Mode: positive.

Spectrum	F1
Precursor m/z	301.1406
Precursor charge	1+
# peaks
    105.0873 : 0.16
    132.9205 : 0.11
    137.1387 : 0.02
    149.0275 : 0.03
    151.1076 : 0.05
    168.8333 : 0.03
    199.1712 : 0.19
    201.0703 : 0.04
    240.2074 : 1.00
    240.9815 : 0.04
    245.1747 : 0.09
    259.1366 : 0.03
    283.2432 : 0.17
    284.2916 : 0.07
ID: Ion formula C16H22NaO4+; adduct and structure open. This ion alone may not settle the call. Much of the strong signal is not assigned to this ion. Retention 27.0 min.

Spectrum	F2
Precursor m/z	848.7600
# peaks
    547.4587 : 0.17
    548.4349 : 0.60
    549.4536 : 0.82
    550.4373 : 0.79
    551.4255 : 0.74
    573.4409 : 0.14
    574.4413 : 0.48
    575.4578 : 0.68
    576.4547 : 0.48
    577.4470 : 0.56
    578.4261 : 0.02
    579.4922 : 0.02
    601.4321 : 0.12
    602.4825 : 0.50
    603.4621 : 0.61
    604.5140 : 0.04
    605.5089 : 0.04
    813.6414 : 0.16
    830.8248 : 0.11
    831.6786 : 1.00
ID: Best ion formula, uncertain: C53H100NO6+. The selected precursor is its M+2 isotope peak. Retention 27.1 min.

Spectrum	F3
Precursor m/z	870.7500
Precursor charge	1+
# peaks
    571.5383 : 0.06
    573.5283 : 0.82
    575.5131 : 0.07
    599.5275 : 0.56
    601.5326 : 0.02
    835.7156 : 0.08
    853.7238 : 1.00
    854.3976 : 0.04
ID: Best ion formula, uncertain: C55H100NO6+. This scan alone may not settle the call. Retention 26.7 min.

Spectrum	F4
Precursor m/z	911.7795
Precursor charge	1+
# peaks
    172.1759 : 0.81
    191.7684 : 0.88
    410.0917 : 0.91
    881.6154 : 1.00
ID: Best ion formula, uncertain: C57H103N2O6+. This ion alone may not settle the call. Retention 26.9 min.

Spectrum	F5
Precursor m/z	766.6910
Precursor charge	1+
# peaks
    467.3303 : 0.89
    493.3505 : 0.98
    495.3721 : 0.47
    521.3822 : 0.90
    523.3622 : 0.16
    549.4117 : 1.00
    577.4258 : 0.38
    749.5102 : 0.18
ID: Ion formula C47H92NO6+; adduct and structure open. This scan alone may not settle the call. Much of the strong signal is not assigned to this ion. Retention 26.5 min.

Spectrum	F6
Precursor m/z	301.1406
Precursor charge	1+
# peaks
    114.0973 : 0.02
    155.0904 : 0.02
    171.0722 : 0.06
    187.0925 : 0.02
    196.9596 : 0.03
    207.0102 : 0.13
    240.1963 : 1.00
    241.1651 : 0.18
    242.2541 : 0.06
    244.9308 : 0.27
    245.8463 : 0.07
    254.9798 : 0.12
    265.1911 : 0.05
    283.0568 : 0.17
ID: Best ion formula, uncertain: C16H22NaO4+. This scan alone may not settle the call. Much of the strong signal is not assigned to this ion. Retention 26.4 min.

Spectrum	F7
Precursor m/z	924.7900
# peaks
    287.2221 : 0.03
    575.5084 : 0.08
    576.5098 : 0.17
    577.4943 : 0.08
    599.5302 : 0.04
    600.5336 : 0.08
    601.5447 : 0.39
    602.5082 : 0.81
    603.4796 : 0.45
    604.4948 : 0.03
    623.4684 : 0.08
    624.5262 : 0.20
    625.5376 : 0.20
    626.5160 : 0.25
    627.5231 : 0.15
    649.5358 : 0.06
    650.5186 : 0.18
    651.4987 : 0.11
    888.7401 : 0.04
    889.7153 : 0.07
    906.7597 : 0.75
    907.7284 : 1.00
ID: Ion formula C59H104NO6+; adduct and structure open. The selected precursor is its M+2 isotope peak. Retention 27.1 min.

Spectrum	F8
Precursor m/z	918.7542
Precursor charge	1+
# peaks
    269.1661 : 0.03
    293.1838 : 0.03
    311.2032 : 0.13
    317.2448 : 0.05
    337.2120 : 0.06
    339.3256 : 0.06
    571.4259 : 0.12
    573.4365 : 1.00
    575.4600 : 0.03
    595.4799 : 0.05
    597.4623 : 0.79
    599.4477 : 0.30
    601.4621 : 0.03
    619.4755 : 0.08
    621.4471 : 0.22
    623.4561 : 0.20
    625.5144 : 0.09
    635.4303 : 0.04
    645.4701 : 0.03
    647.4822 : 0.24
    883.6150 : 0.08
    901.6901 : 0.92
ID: Best ion formula, uncertain: C59H100NO6+. Much of the strong signal is not assigned to this ion. Retention 26.4 min.

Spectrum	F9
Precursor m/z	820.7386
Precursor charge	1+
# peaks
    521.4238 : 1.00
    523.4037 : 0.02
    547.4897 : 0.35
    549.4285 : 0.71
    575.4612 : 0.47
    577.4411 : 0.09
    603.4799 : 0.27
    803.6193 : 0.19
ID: Best ion formula, uncertain: C51H98NO6+. This scan alone may not settle the call. Much of the strong signal is not assigned to this ion. Retention 27.1 min.

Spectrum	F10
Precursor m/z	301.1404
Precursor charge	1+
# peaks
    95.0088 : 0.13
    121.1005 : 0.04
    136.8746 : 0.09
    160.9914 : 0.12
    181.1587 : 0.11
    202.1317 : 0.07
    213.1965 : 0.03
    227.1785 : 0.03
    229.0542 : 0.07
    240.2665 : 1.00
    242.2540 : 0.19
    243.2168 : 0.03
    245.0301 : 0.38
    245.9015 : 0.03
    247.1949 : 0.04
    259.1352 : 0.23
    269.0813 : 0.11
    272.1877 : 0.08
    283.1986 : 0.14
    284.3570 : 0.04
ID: Ion formula C16H22NaO4+; adduct and structure open. This ion alone may not settle the call. Much of the strong signal is not assigned to this ion. Retention 26.7 min.

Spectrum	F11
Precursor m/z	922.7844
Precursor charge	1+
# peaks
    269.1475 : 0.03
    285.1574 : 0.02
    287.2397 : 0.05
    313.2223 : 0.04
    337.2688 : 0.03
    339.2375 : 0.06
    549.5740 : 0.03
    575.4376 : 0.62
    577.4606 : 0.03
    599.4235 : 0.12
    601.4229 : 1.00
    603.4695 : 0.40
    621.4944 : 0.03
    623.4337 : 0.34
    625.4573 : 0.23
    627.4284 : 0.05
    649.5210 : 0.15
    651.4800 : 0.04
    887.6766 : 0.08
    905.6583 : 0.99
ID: Best ion formula, uncertain: C59H104NO6+. Much of the strong signal is not assigned to this ion. Retention 27.2 min.

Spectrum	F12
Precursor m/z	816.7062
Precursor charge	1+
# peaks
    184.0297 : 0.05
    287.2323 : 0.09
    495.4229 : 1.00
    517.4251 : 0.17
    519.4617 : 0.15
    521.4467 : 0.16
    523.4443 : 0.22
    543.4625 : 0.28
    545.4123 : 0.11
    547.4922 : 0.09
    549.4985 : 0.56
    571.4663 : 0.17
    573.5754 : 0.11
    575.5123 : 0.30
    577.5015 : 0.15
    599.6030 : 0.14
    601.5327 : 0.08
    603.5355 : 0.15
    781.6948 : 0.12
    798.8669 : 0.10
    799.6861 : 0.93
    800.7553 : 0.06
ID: Best ion formula, uncertain: C51H94NO6+. Retention 26.5 min.

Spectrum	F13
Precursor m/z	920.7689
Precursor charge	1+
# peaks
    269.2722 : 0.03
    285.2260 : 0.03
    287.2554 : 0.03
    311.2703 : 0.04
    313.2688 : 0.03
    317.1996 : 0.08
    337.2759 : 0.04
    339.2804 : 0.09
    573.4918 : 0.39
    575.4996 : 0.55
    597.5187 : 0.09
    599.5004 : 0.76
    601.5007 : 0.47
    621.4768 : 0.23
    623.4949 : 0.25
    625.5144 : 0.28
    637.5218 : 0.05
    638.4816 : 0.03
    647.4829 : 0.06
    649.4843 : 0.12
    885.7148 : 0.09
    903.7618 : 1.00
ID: Ion formula C59H102NO6+; adduct and structure open. Retention 26.8 min.

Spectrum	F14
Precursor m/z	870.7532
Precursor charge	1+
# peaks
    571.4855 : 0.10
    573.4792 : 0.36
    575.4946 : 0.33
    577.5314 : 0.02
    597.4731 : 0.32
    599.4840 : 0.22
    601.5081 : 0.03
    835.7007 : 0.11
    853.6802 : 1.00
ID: Best ion formula, uncertain: C55H100NO6+. Retention 26.8 min.

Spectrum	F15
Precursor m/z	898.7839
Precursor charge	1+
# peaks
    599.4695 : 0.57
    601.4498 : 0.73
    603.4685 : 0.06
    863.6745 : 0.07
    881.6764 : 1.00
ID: Ion formula C57H104NO6+; adduct and structure open. This scan alone may not settle the call. Retention 27.2 min.

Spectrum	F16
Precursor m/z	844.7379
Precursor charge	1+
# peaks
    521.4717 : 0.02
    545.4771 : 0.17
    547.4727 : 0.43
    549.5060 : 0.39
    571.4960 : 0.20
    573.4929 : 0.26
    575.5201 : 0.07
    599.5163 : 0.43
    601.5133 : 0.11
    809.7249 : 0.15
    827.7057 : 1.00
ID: Ion formula C53H98NO6+; adduct and structure open. This scan alone may not settle the call. Retention 26.8 min.

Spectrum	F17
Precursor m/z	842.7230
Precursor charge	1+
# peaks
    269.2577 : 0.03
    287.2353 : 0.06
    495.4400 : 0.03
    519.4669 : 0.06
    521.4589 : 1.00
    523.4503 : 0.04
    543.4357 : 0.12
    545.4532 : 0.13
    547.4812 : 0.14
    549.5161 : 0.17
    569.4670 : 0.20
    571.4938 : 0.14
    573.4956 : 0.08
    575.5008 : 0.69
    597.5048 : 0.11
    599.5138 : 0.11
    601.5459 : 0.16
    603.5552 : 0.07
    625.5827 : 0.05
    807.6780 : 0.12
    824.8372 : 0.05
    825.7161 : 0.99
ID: Ion formula C53H96NO6+; adduct and structure open. Retention 26.5 min.

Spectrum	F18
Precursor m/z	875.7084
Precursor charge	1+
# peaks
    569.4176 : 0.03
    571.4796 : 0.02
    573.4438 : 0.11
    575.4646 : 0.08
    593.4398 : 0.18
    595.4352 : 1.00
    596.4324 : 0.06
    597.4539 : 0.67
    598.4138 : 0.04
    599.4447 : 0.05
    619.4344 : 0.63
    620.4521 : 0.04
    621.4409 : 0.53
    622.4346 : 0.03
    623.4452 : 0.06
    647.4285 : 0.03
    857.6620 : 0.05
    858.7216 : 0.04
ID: Ion C55H96NaO6+, likely [M+Na]+ of C55H96O6; structure open. Class: Glycerolipids. This scan alone may not settle the call. Retention 26.8 min.
Peak formulas, by exact mass: 575.4646 = C34H64NaO5+ | 597.4539 = C38H61O5+ | 619.4344 = C38H60NaO5+

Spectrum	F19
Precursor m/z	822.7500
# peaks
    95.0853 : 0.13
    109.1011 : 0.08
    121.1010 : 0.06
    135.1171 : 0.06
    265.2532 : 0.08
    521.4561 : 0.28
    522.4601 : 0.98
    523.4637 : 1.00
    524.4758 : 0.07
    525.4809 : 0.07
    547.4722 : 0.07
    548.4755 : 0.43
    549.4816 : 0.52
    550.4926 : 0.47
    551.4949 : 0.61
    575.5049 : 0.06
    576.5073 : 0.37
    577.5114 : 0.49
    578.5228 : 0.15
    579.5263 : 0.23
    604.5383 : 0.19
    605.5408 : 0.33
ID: Best ion formula, uncertain: C51H100NO6+. This scan alone may not settle the call. Retention 27.1 min.

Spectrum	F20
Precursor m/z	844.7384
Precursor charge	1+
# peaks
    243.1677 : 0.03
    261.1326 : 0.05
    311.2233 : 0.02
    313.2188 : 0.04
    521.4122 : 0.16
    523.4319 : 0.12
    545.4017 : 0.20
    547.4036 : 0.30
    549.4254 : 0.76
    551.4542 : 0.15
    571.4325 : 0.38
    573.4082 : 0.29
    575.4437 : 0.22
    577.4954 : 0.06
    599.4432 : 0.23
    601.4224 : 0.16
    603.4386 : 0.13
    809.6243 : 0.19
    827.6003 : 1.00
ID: Best ion formula, uncertain: C53H98NO6+. Much of the strong signal is not assigned to this ion. Retention 26.9 min.

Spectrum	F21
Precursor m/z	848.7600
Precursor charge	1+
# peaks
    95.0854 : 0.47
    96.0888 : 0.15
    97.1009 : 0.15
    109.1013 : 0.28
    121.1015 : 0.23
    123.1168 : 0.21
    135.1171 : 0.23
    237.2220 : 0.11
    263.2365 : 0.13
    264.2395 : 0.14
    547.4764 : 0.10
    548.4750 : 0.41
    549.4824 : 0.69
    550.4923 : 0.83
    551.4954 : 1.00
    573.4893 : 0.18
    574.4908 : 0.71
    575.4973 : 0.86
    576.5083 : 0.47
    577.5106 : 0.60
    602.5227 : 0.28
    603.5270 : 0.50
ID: Ion formula C53H100NO6+; adduct and structure open. The selected precursor is its M+2 isotope peak. Retention 27.3 min.

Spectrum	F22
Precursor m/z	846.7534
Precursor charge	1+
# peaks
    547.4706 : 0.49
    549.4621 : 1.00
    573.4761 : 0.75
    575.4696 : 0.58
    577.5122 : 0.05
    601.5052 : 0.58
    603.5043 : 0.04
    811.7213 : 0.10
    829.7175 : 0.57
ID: Ion formula C53H100NO6+; adduct and structure open. This scan alone may not settle the call. Retention 27.2 min.
Peak formulas, by exact mass: 547.4706 = C35H63O4+ | 573.4761 = C36H63NO4+• | 575.4696 = C36H63O5+ | 601.5052 = C38H67NO4+• | 811.7213 = C53H95O5+ loss of H2O + NH3

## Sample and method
Organism: Homo sapiens
Mass spectrometer: LTQ Velos ETD
Method: LC-MS/MS lipidomics, positive mode
Material: blood plasma
Clinical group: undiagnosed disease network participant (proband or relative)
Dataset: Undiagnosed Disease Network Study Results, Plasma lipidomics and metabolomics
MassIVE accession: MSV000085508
